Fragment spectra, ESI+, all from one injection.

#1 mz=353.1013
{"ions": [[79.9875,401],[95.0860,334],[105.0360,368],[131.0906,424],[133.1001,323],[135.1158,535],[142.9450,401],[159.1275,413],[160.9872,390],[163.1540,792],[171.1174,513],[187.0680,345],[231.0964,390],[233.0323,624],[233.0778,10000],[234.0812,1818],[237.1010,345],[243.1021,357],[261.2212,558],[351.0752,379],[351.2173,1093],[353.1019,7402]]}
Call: Fragments with one fitting formula: 135.1158 C10H15+. No formula scored well. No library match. Observed at 5.5 min.

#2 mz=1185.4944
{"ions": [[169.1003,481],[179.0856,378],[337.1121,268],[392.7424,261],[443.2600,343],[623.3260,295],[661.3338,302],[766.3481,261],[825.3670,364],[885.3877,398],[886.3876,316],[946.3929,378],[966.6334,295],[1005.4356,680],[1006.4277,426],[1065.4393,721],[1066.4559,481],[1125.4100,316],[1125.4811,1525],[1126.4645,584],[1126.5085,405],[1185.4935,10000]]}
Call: Fragments with one fitting formula: 169.1003 C13H13+. No formula scored well. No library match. Observed at 5.5 min.

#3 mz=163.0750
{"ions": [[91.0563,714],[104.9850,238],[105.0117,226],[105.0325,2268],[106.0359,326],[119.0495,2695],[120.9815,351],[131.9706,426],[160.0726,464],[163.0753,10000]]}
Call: Ion C10H11O2+, likely [M+H]+ of C10H10O2; structure open. A better scan would help confirm this. Observed at 5.6 min.
Candidates for C10H10O2 [M+H]+, with the chance of each: 3-methyl-2,4-benzodioxepine, CC1OC=c2ccccc2=CO1 (0.25) | Benzoylacetone, CC(=O)CC(=O)c1ccccc1 (0.15) | Allyl benzoate, C=CCOC(=O)c1ccccc1 (0.11) | not listed (0.49)
Peaks: 163.0753: C10H11O2+ precursor | 119.0495: C8H7O+ (loss of C2H4O) | 105.0325: C7H5O+ (loss of C3H6O)

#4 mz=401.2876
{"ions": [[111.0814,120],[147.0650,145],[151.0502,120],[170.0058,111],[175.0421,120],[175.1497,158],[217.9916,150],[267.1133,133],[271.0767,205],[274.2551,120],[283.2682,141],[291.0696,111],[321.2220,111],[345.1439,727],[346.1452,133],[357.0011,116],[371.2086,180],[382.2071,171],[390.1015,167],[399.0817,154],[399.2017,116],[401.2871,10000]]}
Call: Tentative composition C20H42NaO6+. This ion alone may not settle the call. Observed at 5.6 min.

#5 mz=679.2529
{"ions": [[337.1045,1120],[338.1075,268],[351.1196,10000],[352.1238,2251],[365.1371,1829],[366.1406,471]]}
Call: Tentative composition C38H40NaO10+. Observed at 5.6 min.
Peaks: 365.1371: C22H21O5+

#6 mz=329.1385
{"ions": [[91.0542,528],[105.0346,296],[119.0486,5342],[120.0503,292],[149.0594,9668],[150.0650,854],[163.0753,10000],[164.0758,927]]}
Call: Tentatively 2-(2-benzoyloxyethoxy)ethyl 4-methylbenzoate, Cc1ccc(C(=O)OCCOCCOC(=O)c2ccccc2)cc1 (C19H20O5, [M+H]+). Class: Benzene and substituted derivatives. Observed at 5.6 min.
Candidates for C19H20O5 [M+H]+, with the chance of each: 2-(2-benzoyloxyethoxy)ethyl 4-methylbenzoate, Cc1ccc(C(=O)OCCOCCOC(=O)c2ccccc2)cc1 (0.62) | not listed (0.38)
Peaks: 163.0753: C10H11O2+ | 149.0594: C9H9O2+ | 119.0486: C8H7O+ | 91.0542: C7H7+

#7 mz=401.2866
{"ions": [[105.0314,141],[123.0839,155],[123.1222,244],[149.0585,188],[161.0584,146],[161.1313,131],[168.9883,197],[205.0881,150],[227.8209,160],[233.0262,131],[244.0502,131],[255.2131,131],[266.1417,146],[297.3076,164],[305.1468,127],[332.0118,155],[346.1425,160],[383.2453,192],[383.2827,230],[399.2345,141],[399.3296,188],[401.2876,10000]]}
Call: Tentative composition C20H42NaO6+. This ion alone may not settle the call. Observed at 5.6 min.

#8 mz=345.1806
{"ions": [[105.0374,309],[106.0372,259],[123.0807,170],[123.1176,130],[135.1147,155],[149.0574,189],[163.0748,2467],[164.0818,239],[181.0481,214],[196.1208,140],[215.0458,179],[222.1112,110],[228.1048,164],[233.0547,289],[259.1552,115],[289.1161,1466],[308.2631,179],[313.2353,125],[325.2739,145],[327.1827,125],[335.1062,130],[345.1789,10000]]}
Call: Ion C19H25N2O4+, likely [M+H]+ of C19H24N2O4; structure open. Observed at 5.7 min.
Peaks: 345.1789: C19H25N2O4+ precursor | 289.1161: C15H17N2O4+ (loss of C4H8) | 233.0547: C11H9N2O4+ | 222.1112: C12H16NO3+ | 181.0481: C9H9O4+ | 163.0748: C10H11O2+ | 123.0807: C8H11O+

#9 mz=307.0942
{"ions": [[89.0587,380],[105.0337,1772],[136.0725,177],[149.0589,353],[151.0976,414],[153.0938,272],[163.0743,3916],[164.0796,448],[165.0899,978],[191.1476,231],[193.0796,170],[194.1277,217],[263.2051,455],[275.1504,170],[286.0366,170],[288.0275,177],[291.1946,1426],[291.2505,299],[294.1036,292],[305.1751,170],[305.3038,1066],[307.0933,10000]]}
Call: Ion C17H16NaO4+, likely [M+Na]+ of C17H16O4; structure open. Observed at 5.7 min.
Candidates for C17H16O4 [M+Na]+, with the chance of each: CC(COC(=O)c1ccccc1)OC(=O)c1ccccc1 (0.41) | 3-benzoyloxypropyl benzoate, O=C(OCCCOC(=O)c1ccccc1)c1ccccc1 (0.22) | not listed (0.37)
Peaks: 307.0933: C17H16NaO4+ precursor | 165.0899: C10H13O2+ | 163.0743: C10H11O2+ | 149.0589: C9H9O2+ | 105.0337: C7H5O+

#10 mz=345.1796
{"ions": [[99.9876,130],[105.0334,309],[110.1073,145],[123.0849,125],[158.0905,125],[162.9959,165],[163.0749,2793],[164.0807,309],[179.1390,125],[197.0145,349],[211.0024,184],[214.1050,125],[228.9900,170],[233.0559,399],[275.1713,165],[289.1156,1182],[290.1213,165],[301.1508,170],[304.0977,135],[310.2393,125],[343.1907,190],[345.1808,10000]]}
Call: Ion C19H25N2O4+, likely [M+H]+ of C19H24N2O4; structure open. A better scan would help confirm this. Observed at 5.7 min.
Peaks: 345.1808: C19H25N2O4+ precursor | 233.0559: C11H9N2O4+ | 179.1390: C7H19N2O3+ | 163.0749: C10H11O2+ | 105.0334: C7H5O+

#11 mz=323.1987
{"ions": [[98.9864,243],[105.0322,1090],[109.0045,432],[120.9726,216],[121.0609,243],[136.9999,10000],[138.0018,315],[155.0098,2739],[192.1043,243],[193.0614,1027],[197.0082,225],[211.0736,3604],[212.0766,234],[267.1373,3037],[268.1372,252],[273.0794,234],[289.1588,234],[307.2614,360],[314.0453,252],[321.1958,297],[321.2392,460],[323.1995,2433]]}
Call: [M+H]+ of C15H31O5P, probably butyl 3-dibutoxyphosphorylpropanoate, CCCCOC(=O)CCP(=O)(OCCCC)OCCCC. Class: Organic phosphonic acids and derivatives. Observed at 5.7 min.
Candidates for C15H31O5P [M+H]+, with the chance of each: butyl 3-dibutoxyphosphorylpropanoate, CCCCOC(=O)CCP(=O)(OCCCC)OCCCC (0.70) | not listed (0.30)
Peaks: 323.1995: C15H32O5P+ precursor | 211.0736: C7H16O5P+ | 193.0614: C7H14O4P+ | 155.0098: C3H8O5P+ | 136.9999: C3H6O4P+ | 109.0045: C2H6O3P+ | 105.0322: C7H5O+

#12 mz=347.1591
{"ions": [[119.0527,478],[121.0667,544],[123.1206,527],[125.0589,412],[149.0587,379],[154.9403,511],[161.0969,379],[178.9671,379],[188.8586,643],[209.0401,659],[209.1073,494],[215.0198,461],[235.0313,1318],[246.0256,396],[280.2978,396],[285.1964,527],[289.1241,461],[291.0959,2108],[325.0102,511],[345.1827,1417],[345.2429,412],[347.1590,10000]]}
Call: Tentative composition C14H29NaO6P+. A better scan would help confirm this. Observed at 5.8 min.

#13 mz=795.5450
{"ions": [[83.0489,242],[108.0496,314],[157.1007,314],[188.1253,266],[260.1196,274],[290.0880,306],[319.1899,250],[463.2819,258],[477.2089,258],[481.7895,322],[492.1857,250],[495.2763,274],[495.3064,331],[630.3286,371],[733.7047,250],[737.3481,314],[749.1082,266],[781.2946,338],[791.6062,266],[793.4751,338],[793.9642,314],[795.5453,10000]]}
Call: Tentative composition C39H80NaO14+. This ion alone may not settle the call. Observed at 5.8 min.

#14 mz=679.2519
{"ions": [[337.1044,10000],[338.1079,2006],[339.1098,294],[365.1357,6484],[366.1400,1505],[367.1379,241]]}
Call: Tentative composition C38H40NaO10+. This ion alone may not settle the call. Observed at 5.8 min.

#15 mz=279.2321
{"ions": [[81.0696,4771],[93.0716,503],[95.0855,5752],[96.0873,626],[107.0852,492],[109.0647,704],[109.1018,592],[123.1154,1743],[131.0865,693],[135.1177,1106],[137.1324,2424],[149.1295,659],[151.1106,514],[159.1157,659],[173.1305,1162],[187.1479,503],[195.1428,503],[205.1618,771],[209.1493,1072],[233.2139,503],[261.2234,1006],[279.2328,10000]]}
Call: Composition C18H31O2+; not identified further. Class: Fatty Acyls. A better scan would help confirm this. Observed at 5.8 min.
Peaks: 279.2328: C18H31O2+ precursor | 151.1106: C10H15O+ | 137.1324: C10H17+ | 109.1018: C8H13+ | 109.0647: C7H9O+ | 107.0852: C8H11+ | 95.0855: C7H11+ | 81.0696: C6H9+

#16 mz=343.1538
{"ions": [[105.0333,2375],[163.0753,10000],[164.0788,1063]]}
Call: Likely Di(propylene glycol) dibenzoate, CC(COCC(C)OC(=O)c1ccccc1)OC(=O)c1ccccc1 or a close isomer (C20H22O5, [M+H]+). Class: Benzene and substituted derivatives. Observed at 5.8 min.
Candidates for C20H22O5 [M+H]+, with the chance of each: Di(propylene glycol) dibenzoate, CC(COCC(C)OC(=O)c1ccccc1)OC(=O)c1ccccc1 (0.34) | 2-(2-benzoyloxypropoxy)propyl benzoate, CC(COC(=O)c1ccccc1)OCC(C)OC(=O)c1ccccc1 (0.11) | 3-(3-benzoyloxypropoxy)propyl benzoate, O=C(OCCCOCCCOC(=O)c1ccccc1)c1ccccc1 (0.10) | 2-(1-benzoyloxypropan-2-yloxy)propyl benzoate, CC(COC(=O)c1ccccc1)OC(C)COC(=O)c1ccccc1 (0.09) | not listed (0.36)
Peaks: 163.0753: C10H11O2+ | 105.0333: C7H5O+

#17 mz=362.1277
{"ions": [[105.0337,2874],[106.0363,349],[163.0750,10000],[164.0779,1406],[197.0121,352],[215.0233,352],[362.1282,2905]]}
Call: No formula scored well. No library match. Observed at 5.8 min.

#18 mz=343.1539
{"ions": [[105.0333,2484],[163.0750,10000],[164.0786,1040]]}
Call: Likely Di(propylene glycol) dibenzoate, CC(COCC(C)OC(=O)c1ccccc1)OC(=O)c1ccccc1 or a close isomer (C20H22O5, [M+H]+). Class: Benzene and substituted derivatives. Observed at 5.8 min.
Candidates for C20H22O5 [M+H]+, with the chance of each: Di(propylene glycol) dibenzoate, CC(COCC(C)OC(=O)c1ccccc1)OC(=O)c1ccccc1 (0.34) | 2-(2-benzoyloxypropoxy)propyl benzoate, CC(COC(=O)c1ccccc1)OCC(C)OC(=O)c1ccccc1 (0.11) | 3-(3-benzoyloxypropoxy)propyl benzoate, O=C(OCCCOCCCOC(=O)c1ccccc1)c1ccccc1 (0.10) | 2-(1-benzoyloxypropan-2-yloxy)propyl benzoate, CC(COC(=O)c1ccccc1)OC(C)COC(=O)c1ccccc1 (0.09) | not listed (0.36)
Peaks: 163.0750: C10H11O2+ | 105.0333: C7H5O+

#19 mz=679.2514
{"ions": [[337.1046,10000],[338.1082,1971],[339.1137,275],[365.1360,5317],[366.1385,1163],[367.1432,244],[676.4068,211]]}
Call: Formula candidates: C33H44O13P+, score 0.17; C38H40NaO10+, score 0.12. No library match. Observed at 5.8 min.

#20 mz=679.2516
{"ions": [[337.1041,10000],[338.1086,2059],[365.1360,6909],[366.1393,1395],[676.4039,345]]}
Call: Formula candidates: C40H39O10+, score 0.17. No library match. Observed at 5.8 min.

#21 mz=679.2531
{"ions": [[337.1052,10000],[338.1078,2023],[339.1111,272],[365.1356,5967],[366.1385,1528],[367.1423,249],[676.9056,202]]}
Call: Formula candidates: C26H44N2NaO17+, score 0.09. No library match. Observed at 5.9 min.

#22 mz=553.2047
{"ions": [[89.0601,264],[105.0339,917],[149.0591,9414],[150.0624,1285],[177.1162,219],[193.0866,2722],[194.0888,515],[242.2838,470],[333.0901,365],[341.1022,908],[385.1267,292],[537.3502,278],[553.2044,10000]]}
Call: Tentative composition C28H34NaO10+. A better scan would help confirm this. Observed at 5.9 min.
Candidates for C28H34O10 [M+Na]+, with the chance of each: O=C(CCCCC(=O)OCCOCCC(=O)Oc1ccccc1)OCCOCCOC(=O)c1ccccc1 (0.15) | bis[2-(2-benzoyloxyethoxy)ethyl] hexanedioate, O=C(CCCCC(=O)OCCOCCOC(=O)c1ccccc1)OCCOCCOC(=O)c1ccccc1 (0.12) | not listed (0.73)
Peaks: 553.2044: C28H34NaO10+ precursor | 341.1022: C19H17O6+ | 149.0591: C9H9O2+ | 105.0339: C7H5O+

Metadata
Sample origin: Homo sapiens
Mass spectrometer: maXis
Study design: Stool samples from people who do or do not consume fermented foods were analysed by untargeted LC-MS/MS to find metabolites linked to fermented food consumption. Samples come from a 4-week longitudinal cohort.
Sample metadata: material: feces
Dataset: Danone fermentation study
